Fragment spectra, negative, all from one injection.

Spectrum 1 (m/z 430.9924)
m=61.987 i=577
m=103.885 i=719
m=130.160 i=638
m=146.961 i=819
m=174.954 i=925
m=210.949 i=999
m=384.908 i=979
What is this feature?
Likely inorganic or metal-containing ion. RT = 2048 s Collision energy 30.

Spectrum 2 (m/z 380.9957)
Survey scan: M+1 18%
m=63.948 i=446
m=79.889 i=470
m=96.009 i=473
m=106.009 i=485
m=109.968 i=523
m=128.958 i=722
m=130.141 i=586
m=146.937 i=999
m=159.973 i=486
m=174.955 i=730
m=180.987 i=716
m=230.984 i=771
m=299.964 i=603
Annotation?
Likely inorganic or metal-containing ion. RT = 2105 s Collision energy 30.

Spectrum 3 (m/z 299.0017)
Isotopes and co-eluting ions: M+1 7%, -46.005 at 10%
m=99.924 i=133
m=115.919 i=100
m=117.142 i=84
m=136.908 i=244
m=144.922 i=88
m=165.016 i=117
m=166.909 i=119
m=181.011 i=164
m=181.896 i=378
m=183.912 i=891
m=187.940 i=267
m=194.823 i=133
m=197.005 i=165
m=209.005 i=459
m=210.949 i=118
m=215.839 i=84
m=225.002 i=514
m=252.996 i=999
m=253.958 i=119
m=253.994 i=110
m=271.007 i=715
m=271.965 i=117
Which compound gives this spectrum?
Losses from the precursor: CO to 271.007, CH2O2 to 252.996, C2H2O3 to 225.002. RT = 2107 s Collision energy 30.

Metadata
Species named by the depositors: Reticulitermes speratus
Instrument: Q Exactive
This injection: tissue: Primary king midgut content; organism: Reticulitermes speratus; isolate: PKMC_MT548
Accession: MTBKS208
